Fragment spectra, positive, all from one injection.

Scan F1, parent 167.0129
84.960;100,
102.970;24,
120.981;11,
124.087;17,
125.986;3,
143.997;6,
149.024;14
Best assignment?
Reads as calcium adduct ion (CaC5H7N2O2+). This scan alone may not settle the call. (p = 0.87). It comes off at 4.2 min.

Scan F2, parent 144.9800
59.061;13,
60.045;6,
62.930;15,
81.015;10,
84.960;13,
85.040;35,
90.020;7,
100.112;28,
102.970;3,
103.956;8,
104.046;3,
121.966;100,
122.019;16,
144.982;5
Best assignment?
Mass differences fit C2H4O2 to 84.960. It comes off at 4.1 min.

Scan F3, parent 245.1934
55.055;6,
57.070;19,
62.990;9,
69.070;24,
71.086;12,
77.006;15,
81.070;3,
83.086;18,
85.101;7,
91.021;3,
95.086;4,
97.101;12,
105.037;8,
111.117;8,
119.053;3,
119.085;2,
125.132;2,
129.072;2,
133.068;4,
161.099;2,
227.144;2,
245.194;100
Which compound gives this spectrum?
C14H29OS+; most likely C14H28OS as [M+H]+. No structure assigned. (p = 0.80). It comes off at 4.1 min.
Peak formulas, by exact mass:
- 245.194 precursor
- 161.099 C8H17OS+ (loss of C6H12)
- 133.068 C6H13OS+
- 125.132 C9H17+
- 119.053 C5H11OS+
- 111.117 C8H15+
- 105.037 C4H9OS+
- 97.101 C7H13+
- 95.086 C7H11+
- 91.021 C3H7OS+
- 85.101 C6H13+
- 83.086 C6H11+
- 81.070 C6H9+
- 77.006 C2H5OS+
- 71.086 C5H11+
- 69.070 C5H9+
- 62.990 CH3OS+
- 57.070 C4H9+
- 55.055 C4H7+

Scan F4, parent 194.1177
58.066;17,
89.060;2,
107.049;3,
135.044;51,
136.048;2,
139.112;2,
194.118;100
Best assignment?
C11H16NO2+; most likely C11H16NO2 as [M]+. No structure assigned. (p = 0.88). It comes off at 4.3 min.
Peak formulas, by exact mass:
- 194.118 precursor
- 135.044 C8H7O2+ (loss of C3H9N)
- 107.049 C7H7O+ (loss of C4H9NO)
- 58.066 C3H8N+
Possible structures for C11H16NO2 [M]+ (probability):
- (4-carboxyphenyl)methyl-trimethylazanium, C[N+](C)(C)Cc1ccc(C(=O)O)cc1 (57%)
- (3-carboxyphenyl)methyl-trimethylazanium, C[N+](C)(C)Cc1cccc(C(=O)O)c1 (6%)
- none of these (37%)

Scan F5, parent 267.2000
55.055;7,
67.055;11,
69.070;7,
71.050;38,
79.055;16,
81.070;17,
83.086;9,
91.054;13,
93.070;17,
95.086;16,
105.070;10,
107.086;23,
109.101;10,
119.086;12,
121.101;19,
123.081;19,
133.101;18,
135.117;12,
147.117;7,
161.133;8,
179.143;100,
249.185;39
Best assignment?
Small ions: 67.055 C5H7+, 55.055 C4H7+. It comes off at 4.0 min.

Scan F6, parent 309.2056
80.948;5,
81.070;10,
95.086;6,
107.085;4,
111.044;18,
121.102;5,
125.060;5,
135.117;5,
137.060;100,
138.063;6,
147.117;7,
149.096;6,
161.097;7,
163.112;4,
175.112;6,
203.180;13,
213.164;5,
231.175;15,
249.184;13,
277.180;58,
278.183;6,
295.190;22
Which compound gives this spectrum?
C18H29O4+; most likely C18H28O4 as [M+H]+. No structure assigned. (p = 0.80). It comes off at 4.1 min.
Peak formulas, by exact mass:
- 295.190 C17H27O4+ (loss of CH2)
- 277.180 C17H25O3+ (loss of CH4O)
- 249.184 C16H25O2+ (loss of C2H4O2)
- 231.175 C16H23O+ (loss of C2H6O3)
- 213.164 C16H21+ (loss of C2H8O4)
- 203.180 C15H23+
- 175.112 C12H15O+
- 163.112 C11H15O+
- 161.097 C11H13O+
- 149.096 C10H13O+
- 147.117 C11H15+
- 137.060 C8H9O2+
- 135.117 C10H15+
- 125.060 C7H9O2+
- 121.102 C9H13+
- 111.044 C6H7O2+
- 107.085 C8H11+
- 95.086 C7H11+
- 81.070 C6H9+

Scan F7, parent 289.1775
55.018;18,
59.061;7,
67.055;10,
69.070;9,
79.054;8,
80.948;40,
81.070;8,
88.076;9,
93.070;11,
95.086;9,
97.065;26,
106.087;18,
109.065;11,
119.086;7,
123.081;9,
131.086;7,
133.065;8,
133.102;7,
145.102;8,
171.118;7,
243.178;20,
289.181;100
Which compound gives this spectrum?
Small ions: 133.102 C10H13+, 123.081 C8H11O+, 119.086 C9H11+, 109.065 C7H9O+, 106.087 C4H12NO2+, 97.065 C6H9O+, 95.086 C7H11+, 93.070 C7H9+, 88.076 C4H10NO+, 81.070 C6H9+, 79.054 C6H7+, 69.070 C5H9+, 67.055 C5H7+, 59.061 C2H7N2+, 55.018 C3H3O+. It comes off at 4.0 min.

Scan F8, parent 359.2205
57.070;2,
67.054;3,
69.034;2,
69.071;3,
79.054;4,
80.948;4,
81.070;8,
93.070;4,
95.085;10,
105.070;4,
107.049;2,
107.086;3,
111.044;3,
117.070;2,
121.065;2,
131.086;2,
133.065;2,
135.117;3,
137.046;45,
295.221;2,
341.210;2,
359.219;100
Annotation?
Small ions: 135.117 C10H15+, 117.070 C9H9+, 111.044 C6H7O2+, 107.086 C8H11+, 105.070 C8H9+, 95.085 C7H11+, 93.070 C7H9+, 81.070 C6H9+, 79.054 C6H7+, 69.071 C5H9+, 69.034 C4H5O+, 67.054 C5H7+. It comes off at 4.1 min.

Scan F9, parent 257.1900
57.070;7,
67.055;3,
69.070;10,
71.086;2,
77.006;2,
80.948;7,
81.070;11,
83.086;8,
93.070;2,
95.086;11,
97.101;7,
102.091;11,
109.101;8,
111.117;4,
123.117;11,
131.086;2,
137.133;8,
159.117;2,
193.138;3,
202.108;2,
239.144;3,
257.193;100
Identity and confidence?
Small ions: 159.117 C12H15+, 137.133 C10H17+, 131.086 C10H11+, 123.117 C9H15+, 111.117 C8H15+, 109.101 C8H13+, 97.101 C7H13+, 95.086 C7H11+, 93.070 C7H9+, 83.086 C6H11+, 81.070 C6H9+, 71.086 C5H11+, 69.070 C5H9+, 67.055 C5H7+, 57.070 C4H9+. It comes off at 4.1 min.

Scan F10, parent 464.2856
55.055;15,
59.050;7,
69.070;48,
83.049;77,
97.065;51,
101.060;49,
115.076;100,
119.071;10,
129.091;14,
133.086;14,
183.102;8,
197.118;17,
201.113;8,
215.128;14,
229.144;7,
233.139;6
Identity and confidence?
[M+NH4]+ of C22H38O9; a weak lead is CCCCC(O)CC(=O)OC(CCC)CC(=O)OC(CC)CC(=O)OC(C)CC(=O)O or something close to it. (p = 0.50). It comes off at 4.1 min.
Peak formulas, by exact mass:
- 233.139 C11H21O5+
- 229.144 C12H21O4+
- 215.128 C11H19O4+
- 201.113 C10H17O4+
- 197.118 C11H17O3+
- 183.102 C10H15O3+
- 133.086 C6H13O3+
- 129.091 C7H13O2+
- 119.071 C5H11O3+
- 115.076 C6H11O2+
- 101.060 C5H9O2+
- 97.065 C6H9O+
- 83.049 C5H7O+
- 69.070 C5H9+
- 59.050 C3H7O+
- 55.055 C4H7+

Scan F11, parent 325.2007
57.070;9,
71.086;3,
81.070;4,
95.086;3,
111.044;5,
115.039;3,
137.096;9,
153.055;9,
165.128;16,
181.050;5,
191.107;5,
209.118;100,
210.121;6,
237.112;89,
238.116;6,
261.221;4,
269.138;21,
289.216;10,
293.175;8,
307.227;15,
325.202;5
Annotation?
Ion formula probably C18H29O5+. (p = 0.84). It comes off at 4.2 min.
Peak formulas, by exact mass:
- 325.202 precursor
- 293.175 C17H25O4+ (loss of CH4O)
- 269.138 C14H21O5+ (loss of C4H8)
- 237.112 C13H17O4+ (loss of C5H12O)
- 209.118 C12H17O3+
- 191.107 C12H15O2+
- 181.050 C9H9O4+
- 165.128 C11H17O+
- 153.055 C8H9O3+
- 137.096 C9H13O+
- 111.044 C6H7O2+
- 57.070 C4H9+

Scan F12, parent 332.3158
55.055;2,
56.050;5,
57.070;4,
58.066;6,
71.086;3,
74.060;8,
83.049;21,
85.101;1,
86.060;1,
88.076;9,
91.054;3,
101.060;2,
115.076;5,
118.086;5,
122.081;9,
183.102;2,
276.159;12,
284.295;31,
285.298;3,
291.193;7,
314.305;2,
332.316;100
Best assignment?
Ion formula probably C19H42NO3+. (p = 0.84). It comes off at 4.2 min.
Peak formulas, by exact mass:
- 332.316 precursor
- 314.305 C19H40NO2+ (loss of H2O)
- 284.295 C18H38NO+ (loss of CH4O2)
- 122.081 C4H12NO3+
- 118.086 C5H12NO2+
- 115.076 C6H11O2+
- 101.060 C5H9O2+
- 91.054 C7H7+
- 88.076 C4H10NO+
- 86.060 C4H8NO+
- 85.101 C6H13+
- 83.049 C5H7O+
- 74.060 C3H8NO+
- 71.086 C5H11+
- 58.066 C3H8N+
- 57.070 C4H9+
- 56.050 C3H6N+
- 55.055 C4H7+

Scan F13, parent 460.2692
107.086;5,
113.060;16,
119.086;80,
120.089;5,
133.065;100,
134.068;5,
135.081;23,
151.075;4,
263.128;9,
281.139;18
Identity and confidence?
C26H38NO6+; most likely C26H34O6 as [M+NH4]+. No structure assigned. (p = 0.81). It comes off at 4.1 min.
Peak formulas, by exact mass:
- 281.139 C15H21O5+
- 263.128 C15H19O4+
- 151.075 C9H11O2+
- 135.081 C9H11O+
- 133.065 C9H9O+
- 119.086 C9H11+
- 113.060 C6H9O2+
- 107.086 C8H11+

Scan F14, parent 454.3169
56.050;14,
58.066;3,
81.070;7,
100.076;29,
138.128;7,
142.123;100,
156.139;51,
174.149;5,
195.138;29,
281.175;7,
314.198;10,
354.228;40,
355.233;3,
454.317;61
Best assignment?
C25H44NO6+; most likely C25H43NO6 as [M+H]+. No structure assigned. (p = 0.77). It comes off at 4.1 min.
Peak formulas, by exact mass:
- 454.317 precursor
- 354.228 C19H32NO5+
- 314.198 C16H28NO5+
- 281.175 C16H25O4+
- 195.138 C12H19O2+
- 174.149 C9H20NO2+
- 156.139 C9H18NO+
- 142.123 C8H16NO+
- 138.128 C9H16N+
- 100.076 C5H10NO+
- 81.070 C6H9+
- 56.050 C3H6N+

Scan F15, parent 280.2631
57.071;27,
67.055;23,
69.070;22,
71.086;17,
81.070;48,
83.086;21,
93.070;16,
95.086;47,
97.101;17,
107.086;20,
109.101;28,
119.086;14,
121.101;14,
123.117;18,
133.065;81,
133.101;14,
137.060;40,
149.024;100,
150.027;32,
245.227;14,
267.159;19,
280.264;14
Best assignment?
Composition C18H34NO+; not identified further. (p = 0.96). It comes off at 4.2 min.
Peak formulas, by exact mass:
- 280.264 precursor
- 245.227 C18H29+ (loss of H2O + NH3)
- 133.101 C10H13+
- 123.117 C9H15+
- 121.101 C9H13+
- 119.086 C9H11+
- 109.101 C8H13+
- 107.086 C8H11+
- 97.101 C7H13+
- 95.086 C7H11+
- 93.070 C7H9+
- 83.086 C6H11+
- 81.070 C6H9+
- 71.086 C5H11+
- 69.070 C5H9+
- 67.055 C5H7+
- 57.071 C4H9+

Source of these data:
Source given for the study: environmental samples
Mass spectrometer: Q Exactive
Preparation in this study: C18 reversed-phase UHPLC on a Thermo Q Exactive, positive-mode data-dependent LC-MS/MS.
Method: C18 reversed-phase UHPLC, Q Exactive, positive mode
Title: EMP 500 Metabolomics
MassIVE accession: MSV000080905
